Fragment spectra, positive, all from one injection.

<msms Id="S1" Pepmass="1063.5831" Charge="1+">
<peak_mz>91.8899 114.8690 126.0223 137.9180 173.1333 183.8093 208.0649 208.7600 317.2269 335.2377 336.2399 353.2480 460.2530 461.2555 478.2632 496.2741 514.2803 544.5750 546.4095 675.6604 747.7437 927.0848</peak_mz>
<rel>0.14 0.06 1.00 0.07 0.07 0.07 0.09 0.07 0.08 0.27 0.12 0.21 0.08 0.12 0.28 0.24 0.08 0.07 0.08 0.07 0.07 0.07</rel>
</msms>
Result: Tentative composition C52H91N2O16S2+. Confidence 0.53. Retention time: 191 s.
Assigned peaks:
m/z 675.6604 C44H87N2S+
m/z 496.2741 C26H42NO6S+
m/z 478.2632 C26H40NO5S+
m/z 460.2530 C26H38NO4S+
m/z 208.0649 C7H14NO4S+
m/z 173.1333 C13H17+
m/z 126.0223 C2H8NO3S+

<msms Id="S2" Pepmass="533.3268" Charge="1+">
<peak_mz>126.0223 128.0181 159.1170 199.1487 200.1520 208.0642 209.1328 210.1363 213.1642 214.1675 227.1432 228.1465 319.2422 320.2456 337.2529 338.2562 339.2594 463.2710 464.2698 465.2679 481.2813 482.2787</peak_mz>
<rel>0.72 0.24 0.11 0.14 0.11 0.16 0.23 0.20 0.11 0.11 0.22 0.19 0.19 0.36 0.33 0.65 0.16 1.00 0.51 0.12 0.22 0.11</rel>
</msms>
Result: Tentative composition C26H49N2O7S+. Class: Steroids and steroid derivatives. Confidence 0.83. Retention time: 213 s.
Assigned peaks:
m/z 464.2698 C22H42NO7S+
m/z 338.2562 C19H34N2O3+•
m/z 320.2456 C19H32N2O2+•
m/z 227.1432 C16H19O+
m/z 213.1642 C16H21+
m/z 210.1363 C11H18N2O2+•
m/z 208.0642 C7H14NO4S+
m/z 199.1487 C15H19+
m/z 159.1170 C12H15+
m/z 126.0223 C2H8NO3S+

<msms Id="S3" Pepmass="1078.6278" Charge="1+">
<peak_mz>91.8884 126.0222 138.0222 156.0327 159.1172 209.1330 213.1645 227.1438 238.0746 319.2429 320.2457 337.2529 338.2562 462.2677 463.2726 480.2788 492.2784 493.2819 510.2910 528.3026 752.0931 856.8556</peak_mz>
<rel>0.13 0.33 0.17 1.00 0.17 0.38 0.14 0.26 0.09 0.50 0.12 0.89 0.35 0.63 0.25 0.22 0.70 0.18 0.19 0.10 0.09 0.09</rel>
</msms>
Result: Small ions: 159.1172 C12H15+. No confident formula. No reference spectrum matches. Retention time: 213 s.

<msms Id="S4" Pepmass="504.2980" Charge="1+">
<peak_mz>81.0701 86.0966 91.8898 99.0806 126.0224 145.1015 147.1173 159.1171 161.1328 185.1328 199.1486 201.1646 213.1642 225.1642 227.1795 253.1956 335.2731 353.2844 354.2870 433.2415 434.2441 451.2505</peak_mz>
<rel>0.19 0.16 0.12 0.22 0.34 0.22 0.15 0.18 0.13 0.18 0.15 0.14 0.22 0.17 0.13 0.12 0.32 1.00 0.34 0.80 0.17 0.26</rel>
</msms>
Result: Small ions: 161.1328 C12H17+, 159.1171 C12H15+, 147.1173 C11H15+, 145.1015 C11H13+, 99.0806 C6H11O+, 86.0966 C5H12N+, 81.0701 C6H9+. No confident formula. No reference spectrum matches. Retention time: 233 s.

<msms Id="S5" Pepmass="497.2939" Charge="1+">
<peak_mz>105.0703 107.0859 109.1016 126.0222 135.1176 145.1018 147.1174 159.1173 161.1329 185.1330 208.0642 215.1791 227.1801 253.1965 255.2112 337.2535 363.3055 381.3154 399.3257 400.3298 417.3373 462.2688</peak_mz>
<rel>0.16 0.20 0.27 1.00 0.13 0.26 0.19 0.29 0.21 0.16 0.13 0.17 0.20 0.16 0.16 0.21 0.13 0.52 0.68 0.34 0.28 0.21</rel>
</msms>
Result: Precursor loses SO3 to 417.3373. Small ions: 161.1329 C12H17+, 159.1173 C12H15+, 147.1174 C11H15+, 145.1018 C11H13+, 135.1176 C10H15+, 109.1016 C8H13+, 107.0859 C8H11+, 105.0703 C8H9+. No confident formula. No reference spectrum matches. Retention time: 246 s.

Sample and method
Organism: Mus musculus
MS platform: Q Exactive
Preparation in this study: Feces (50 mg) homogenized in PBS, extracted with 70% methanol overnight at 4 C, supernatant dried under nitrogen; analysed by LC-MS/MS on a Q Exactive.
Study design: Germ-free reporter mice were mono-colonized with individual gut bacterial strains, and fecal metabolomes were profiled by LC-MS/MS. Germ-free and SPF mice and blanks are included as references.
Sample metadata: treatment: mono-colonized with Bacteroides salanitronis; material: feces
Data set: Mono-Colonized GF Reporter Mice
